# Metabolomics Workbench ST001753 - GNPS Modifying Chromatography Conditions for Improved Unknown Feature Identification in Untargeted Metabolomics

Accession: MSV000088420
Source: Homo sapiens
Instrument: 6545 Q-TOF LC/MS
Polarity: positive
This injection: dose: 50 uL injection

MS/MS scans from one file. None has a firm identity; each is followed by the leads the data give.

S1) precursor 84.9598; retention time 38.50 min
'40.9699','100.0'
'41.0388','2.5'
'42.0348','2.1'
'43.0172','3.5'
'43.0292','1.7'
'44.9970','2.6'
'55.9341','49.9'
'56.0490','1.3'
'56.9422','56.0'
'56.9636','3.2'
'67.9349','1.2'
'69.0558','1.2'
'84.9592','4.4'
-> Reads as inorganic or metal-containing ion. Estimated probability 0.80.

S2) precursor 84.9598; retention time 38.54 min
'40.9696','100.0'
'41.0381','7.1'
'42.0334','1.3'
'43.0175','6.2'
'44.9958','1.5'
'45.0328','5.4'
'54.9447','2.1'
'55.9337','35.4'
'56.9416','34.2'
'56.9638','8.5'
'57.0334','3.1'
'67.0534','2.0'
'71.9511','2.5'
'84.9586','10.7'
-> Reads as inorganic or metal-containing ion. Estimated probability 0.80.

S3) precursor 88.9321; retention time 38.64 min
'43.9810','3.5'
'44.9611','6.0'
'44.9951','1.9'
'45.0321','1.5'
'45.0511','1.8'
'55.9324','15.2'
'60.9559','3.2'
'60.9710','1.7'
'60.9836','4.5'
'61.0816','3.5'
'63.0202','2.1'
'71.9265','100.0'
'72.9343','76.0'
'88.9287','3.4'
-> Reads as inorganic or metal-containing ion. Estimated probability 0.80.

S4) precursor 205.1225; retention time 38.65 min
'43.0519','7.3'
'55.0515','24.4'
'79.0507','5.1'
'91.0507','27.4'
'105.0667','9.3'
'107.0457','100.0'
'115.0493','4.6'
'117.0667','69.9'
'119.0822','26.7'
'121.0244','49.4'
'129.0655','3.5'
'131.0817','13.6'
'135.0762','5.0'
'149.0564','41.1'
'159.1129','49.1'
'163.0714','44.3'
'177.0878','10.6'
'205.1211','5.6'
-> Ion formula probably C13H17O2+. This spectrum alone may not be enough to confirm it. Some main peaks are unassigned, so the spectrum may be mixed.

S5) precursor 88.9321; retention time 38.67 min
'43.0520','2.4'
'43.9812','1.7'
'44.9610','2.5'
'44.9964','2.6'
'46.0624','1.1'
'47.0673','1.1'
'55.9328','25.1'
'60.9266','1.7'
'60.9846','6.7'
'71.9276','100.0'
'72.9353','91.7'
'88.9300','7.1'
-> Reads as inorganic or metal-containing ion. Estimated probability 0.80.

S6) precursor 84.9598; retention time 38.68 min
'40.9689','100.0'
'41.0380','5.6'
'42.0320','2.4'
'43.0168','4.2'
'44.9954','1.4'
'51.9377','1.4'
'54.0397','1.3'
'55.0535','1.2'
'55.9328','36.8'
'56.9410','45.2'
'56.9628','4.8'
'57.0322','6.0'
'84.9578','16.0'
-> Reads as inorganic or metal-containing ion. Estimated probability 0.80.

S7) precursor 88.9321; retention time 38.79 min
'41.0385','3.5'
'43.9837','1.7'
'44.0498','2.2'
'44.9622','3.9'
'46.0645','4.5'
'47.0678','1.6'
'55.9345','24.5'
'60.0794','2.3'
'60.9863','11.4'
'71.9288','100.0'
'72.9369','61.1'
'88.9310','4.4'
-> Reads as inorganic or metal-containing ion. Estimated probability 0.80.

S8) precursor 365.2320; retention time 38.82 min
'61.0278','7.0' <C2H5O2+>
'95.0859','9.8' <C7H11+>
'97.0645','7.9' <C6H9O+>
'121.0642','33.9' <C8H9O+>
'145.0994','6.8'
'147.0785','8.1'
'147.1171','17.4' <C11H15+>
'149.1336','8.8'
'172.1335','10.6'
'173.1309','6.8'
'185.1313','12.6' <C14H17+>
'189.1271','7.8' <C13H17O+>
'269.1890','100.0' <C19H25O+ (loss of C2H8O4)>
'281.1891','12.5' <C20H25O+ (loss of CH8O4)>
'293.1883','17.1'
'311.2010','14.2' <C21H27O2+ (loss of 3 H2O)>
'329.2099','10.4' <C21H29O3+ (loss of 2 H2O)>
'365.2304','19.1' <precursor>
-> Ion formula probably C21H33O5+. Class: Steroids and steroid derivatives. Estimated probability 0.70.
Candidates for C21H32O5 [M+H]+, with the chance of each: 20alpha-Dihydrocortisol, CC12CCC(=O)C=C1CCC1C2C(O)CC2(C)C1CCC2(O)C(O)CO 46% | CC12C(=CC(=O)CC1O)CCC1C2CCC2(C)C1CCC2(O)C(O)CO 5% | other 49%

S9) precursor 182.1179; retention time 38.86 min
'41.0390','2.1'
'43.0544','9.4' <C3H7+>
'55.0180','2.5'
'55.0542','1.5'
'67.0422','2.4'
'67.0531','1.0'
'68.0495','14.4' <C4H6N+>
'69.0338','1.1'
'69.0702','6.4' <C5H9+>
'73.0281','3.3'
'73.0647','4.1' <C4H9O+>
'80.0493','100.0' <C5H6N+>
'94.0649','36.3' <C6H8N+ (loss of C4H8O2)>
'126.0548','7.7' <C6H8NO2+ (loss of C4H8)>
'136.1116','16.1' <C9H14N+ (loss of CH2O2)>
'182.1170','1.2' <precursor>
-> Tentatively 4-methyl-2-(1h-pyrrol-1-yl)pentanoic acid, CC(C)CC(C(=O)O)n1cccc1 (C10H15NO2, [M+H]+). Class: Carboxylic acids and derivatives. Estimated probability 0.70.
Candidates for C10H15NO2 [M+H]+, with the chance of each: 4-methyl-2-(1h-pyrrol-1-yl)pentanoic acid, CC(C)CC(C(=O)O)n1cccc1 70% | 3-methyl-2-(pyrrol-1-ylmethyl)butanoic acid, CC(C)C(Cn1cccc1)C(=O)O 3% | other 27%

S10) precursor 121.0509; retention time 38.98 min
'40.0184','1.6'
'43.0286','2.1'
'52.0186','6.4' <C3H2N+ (loss of C2H3N3)>
'65.0395','6.9'
'67.0293','21.4' <C3H3N2+ (loss of C2H2N2)>
'71.9287','1.3'
'75.0031','1.5'
'77.0385','3.9'
'79.0553','1.3'
'91.0537','6.1'
'92.8991','1.5'
'94.0398','57.4' <C4H4N3+ (loss of HCN)>
'104.0590','1.4'
'105.0702','4.4'
'106.0637','1.4'
'112.8976','1.2'
'119.0832','1.2'
'121.0508','100.0' <precursor>
-> Tentatively Purine, c1ncc2nc[nH]c2n1 (C5H4N4, [M+H]+). This spectrum alone may not be enough to confirm it. Estimated probability 0.59.
Candidates for C5H4N4 [M+H]+, with the chance of each: Purine, c1ncc2nc[nH]c2n1 59% | other 41%

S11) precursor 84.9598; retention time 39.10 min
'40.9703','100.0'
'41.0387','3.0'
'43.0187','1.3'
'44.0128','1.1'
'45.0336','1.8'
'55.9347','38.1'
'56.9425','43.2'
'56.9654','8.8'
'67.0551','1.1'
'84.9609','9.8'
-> Reads as inorganic or metal-containing ion. Estimated probability 0.80.

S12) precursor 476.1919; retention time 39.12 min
'69.0694','6.8' <C5H9+>
'84.0810','10.0' <C5H10N+>
'86.0963','23.3' <C5H12N+>
'89.0597','2.1'
'103.0397','2.5'
'112.0755','64.9' <C6H10NO+>
'133.1001','2.1'
'164.1061','4.2' <C10H14NO+>
'169.0643','4.9' <C12H9O+>
'173.0576','4.3'
'187.0757','10.1' <C12H11O2+>
'197.0593','4.7' <C13H9O2+>
'215.0697','94.6' <C13H11O3+>
'216.0726','7.2'
'300.1588','100.0' <C18H22NO3+>
'301.1614','5.7'
'345.6557','2.1'
'476.1899','35.9' <precursor>
-> Likely formula C24H29NO9 ([M+H]+, ion C24H30NO9+). Estimated probability 0.85.

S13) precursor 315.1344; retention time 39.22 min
'85.0283','67.1' <C4H5O2+>
'86.0318','24.0'
'138.0547','8.2' <C7H8NO2+>
'148.0758','8.7' <C9H10NO+>
'174.0912','11.3' <C11H12NO+>
'190.0847','7.0'
'191.0810','14.9' <C10H11N2O2+>
'216.1020','7.2' <C13H14NO2+ (loss of C4H5NO2)>
'231.1131','9.3' <C13H15N2O2+ (loss of C4H4O2)>
'243.1122','18.0' <C14H15N2O2+ (loss of C3H4O2)>
'255.1122','10.7' <C15H15N2O2+ (loss of C2H4O2)>
'256.1617','9.6'
'269.1281','13.8' <C16H17N2O2+ (loss of CH2O2)>
'273.1234','6.9' <C15H17N2O3+ (loss of C2H2O)>
'287.1390','33.0' <C16H19N2O3+ (loss of CO)>
'297.1236','6.8' <C17H17N2O3+ (loss of H2O)>
'300.1120','8.7'
'315.1333','100.0' <precursor>
-> Ion formula probably C17H19N2O4+. This spectrum alone may not be enough to confirm it. Estimated probability 0.56.
Candidates for C17H18N2O4 [M+H]+, with the chance of each: C=CC1=C(C)C(=O)NC1=Cc1[nH]c(C=O)c(CCC(=O)O)c1C 11% | other 89%

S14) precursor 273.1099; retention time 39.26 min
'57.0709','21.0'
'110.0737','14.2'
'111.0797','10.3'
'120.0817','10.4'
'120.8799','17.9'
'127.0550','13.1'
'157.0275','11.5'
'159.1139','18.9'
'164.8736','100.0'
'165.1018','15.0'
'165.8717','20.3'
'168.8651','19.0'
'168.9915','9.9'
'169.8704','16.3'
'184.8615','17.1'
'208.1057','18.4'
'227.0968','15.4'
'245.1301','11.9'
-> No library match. No confident formula.

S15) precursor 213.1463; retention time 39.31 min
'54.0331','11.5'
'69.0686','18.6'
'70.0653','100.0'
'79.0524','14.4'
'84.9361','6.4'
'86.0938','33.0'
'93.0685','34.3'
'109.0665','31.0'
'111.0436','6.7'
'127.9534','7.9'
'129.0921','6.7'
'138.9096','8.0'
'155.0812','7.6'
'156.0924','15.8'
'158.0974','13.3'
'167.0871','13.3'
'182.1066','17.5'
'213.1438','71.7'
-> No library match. No confident formula. Fragments with one fitting formula: 155.0812 C7H11N2O2+.

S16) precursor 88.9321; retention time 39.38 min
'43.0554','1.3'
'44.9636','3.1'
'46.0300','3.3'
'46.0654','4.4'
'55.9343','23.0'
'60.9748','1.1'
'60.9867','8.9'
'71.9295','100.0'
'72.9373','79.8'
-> Reads as inorganic or metal-containing ion. Estimated probability 0.80.

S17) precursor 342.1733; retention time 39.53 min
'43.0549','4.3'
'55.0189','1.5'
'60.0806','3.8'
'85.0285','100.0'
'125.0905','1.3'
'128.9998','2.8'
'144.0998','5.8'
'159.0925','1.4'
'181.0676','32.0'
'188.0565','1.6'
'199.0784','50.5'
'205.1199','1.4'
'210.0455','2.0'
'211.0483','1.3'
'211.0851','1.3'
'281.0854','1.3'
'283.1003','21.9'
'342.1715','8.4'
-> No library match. Tentative formulas, best first: C17H28NO4S+, score 0.78. Top candidate: [M+H]+ of C17H27NO4S. Under C17H28NO4S+: fragments: 283.1003 C14H19O4S+, 199.0784 C10H15O2S+, 181.0676 C10H13OS+, 85.0285 C4H5O2+, 43.0549 C3H7+.

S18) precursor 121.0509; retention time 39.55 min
'40.0185','1.3'
'44.9927','2.1'
'52.0181','6.8' <C3H2N+ (loss of C2H3N3)>
'55.0546','3.0'
'62.9898','1.7'
'64.9780','1.4'
'65.0388','1.3'
'67.0298','17.0' <C3H3N2+ (loss of C2H2N2)>
'69.0454','1.6'
'77.0152','1.5'
'77.0384','7.0'
'79.0540','3.6'
'91.0552','4.8'
'94.0398','51.6' <C4H4N3+ (loss of HCN)>
'103.0550','1.1'
'105.0716','2.8'
'106.0773','2.0'
'121.0508','100.0' <precursor>
-> Tentatively Purine, c1ncc2nc[nH]c2n1 (C5H4N4, [M+H]+). This spectrum alone may not be enough to confirm it. Estimated probability 0.59.
Candidates for C5H4N4 [M+H]+, with the chance of each: Purine, c1ncc2nc[nH]c2n1 59% | other 41%

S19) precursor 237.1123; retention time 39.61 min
'43.0181','24.5' <C2H3O+>
'55.0175','10.8' <C3H3O+>
'55.0555','10.0'
'67.0538','11.2' <C5H7+>
'79.0535','21.1' <C6H7+>
'81.0322','10.9'
'107.0858','17.2' <C8H11+>
'109.0634','8.1'
'131.0840','15.4'
'133.0634','9.5'
'135.0800','100.0' <C9H11O+>
'147.0797','25.1' <C10H11O+ (loss of C3H6O3)>
'149.0956','15.4' <C10H13O+ (loss of C3H4O3)>
'175.0744','9.0' <C11H11O2+ (loss of C2H6O2)>
'177.0896','38.1'
'193.0850','16.1' <C11H13O3+ (loss of C2H4O)>
'194.0929','8.3'
'195.1009','64.0' <C11H15O3+ (loss of C2H2O)>
-> Ion formula probably C13H17O4+. This spectrum alone may not be enough to confirm it. Estimated probability 0.65.

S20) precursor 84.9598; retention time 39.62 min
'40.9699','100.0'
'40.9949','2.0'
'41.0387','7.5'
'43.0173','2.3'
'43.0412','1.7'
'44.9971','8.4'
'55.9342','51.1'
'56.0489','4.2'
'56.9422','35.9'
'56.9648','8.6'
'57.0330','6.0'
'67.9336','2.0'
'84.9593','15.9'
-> Reads as inorganic or metal-containing ion. Estimated probability 0.80.

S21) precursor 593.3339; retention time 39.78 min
'44.0494','0.5'
'70.0661','0.8'
'86.0955','1.5' <C5H12N+>
'285.1547','0.7'
'343.1646','11.0' <C19H23N2O4+>
'344.1722','22.3' <C19H24N2O4+•>
'345.1748','3.1'
'404.1935','0.6'
'468.2496','14.2' <C26H34N3O5+>
'469.2566','10.7'
'470.2602','0.8'
'593.3323','100.0' <precursor>
-> Likely formula C33H44N4O6 ([M+H]+, ion C33H45N4O6+). Estimated probability 0.73.
Candidates for C33H44N4O6 [M+H]+, with the chance of each: CCC1=C(C)C(Cc2[nH]c(C=C3N=C(CC4NC(=O)C(C)C4CC)C(C)=C3CCC(=O)O)c(CCC(=O)O)c2C)NC1=O (in silico) 16% | other 84%

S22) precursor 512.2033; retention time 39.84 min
'141.0170','9.8'
'194.0821','4.4'
'253.1912','6.3'
'254.1998','5.0'
'271.2072','7.0'
'272.2055','15.5'
'299.1978','15.8' <C18H25N3O+•>
'300.2041','55.3'
'313.1192','9.5' <C17H17N2O4+>
'317.2089','6.9'
'318.2134','18.2'
'448.1867','15.1' <C25H26N3O5+ (loss of CH2O2 + H2O)>
'466.1964','22.3' <C25H28N3O6+ (loss of CH2O2)>
'476.1801','90.0' <C26H26N3O6+ (loss of 2 H2O)>
'477.1872','15.8' <C26H27N3O6+•>
'494.1913','100.0' <C26H28N3O7+ (loss of H2O)>
'495.1955','10.7'
'512.1988','23.4' <precursor>
-> Ion formula probably C26H30N3O8+. A better scan would help confirm this. Estimated probability 0.72.

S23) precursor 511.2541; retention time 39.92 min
'95.0123','2.0'
'95.0854','2.8'
'129.1035','3.6'
'141.0180','10.9' <C6H5O4+>
'161.1341','2.0'
'189.1280','1.9'
'217.1214','2.0'
'219.1366','6.9'
'253.1935','17.8'
'271.2055','20.9' <C19H27O+>
'281.1891','1.8'
'299.2006','100.0' <C20H27O2+>
'300.2042','8.4'
'317.2109','31.3' <C20H29O3+>
'318.2133','3.7'
'335.2215','5.9' <C20H31O4+>
'336.2225','2.1'
'476.1779','4.3'
-> Likely formula C26H38O10 ([M+H]+, ion C26H39O10+). Estimated probability 0.76.

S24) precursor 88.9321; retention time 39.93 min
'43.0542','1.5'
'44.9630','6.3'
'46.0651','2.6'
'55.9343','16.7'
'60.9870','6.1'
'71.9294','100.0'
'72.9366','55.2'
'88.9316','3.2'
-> Reads as inorganic or metal-containing ion. Estimated probability 0.80.

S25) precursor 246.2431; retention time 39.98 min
'43.0546','22.8' <C3H7+>
'44.0500','6.6' <C2H6N+>
'55.0539','2.3' <C4H7+>
'57.0703','10.4' <C4H9+>
'70.0650','15.7' <C4H8N+>
'71.0852','3.5' <C5H11+>
'85.1012','2.8' <C6H13+>
'88.0752','26.5' <C4H10NO+>
'102.0907','8.4' <C5H12NO+>
'106.0856','21.2' <C4H12NO2+>
'149.0931','2.2'
'172.8604','2.5'
'189.0873','2.2'
'189.8661','2.2'
'202.2189','2.7'
'228.2315','15.1' <C14H30NO+ (loss of H2O)>
'229.0484','2.1'
'246.2423','100.0' <precursor>
-> Tentatively 2-[decyl(2-hydroxyethyl)amino]ethanol, CCCCCCCCCCN(CCO)CCO or a related isomer (C14H31NO2, [M+H]+). Estimated probability 0.52.
Candidates, with the chance of each: 2-[decyl(2-hydroxyethyl)amino]ethanol, CCCCCCCCCCN(CCO)CCO as [M+H]+ 52% | Myristic acid, CCCCCCCCCCCCCC(=O)O as [M+NH4]+ 17% | 2-[2-hydroxyethyl(8-methylnonyl)amino]ethanol, CC(C)CCCCCCCN(CCO)CCO as [M+H]+ 3% | other 28%
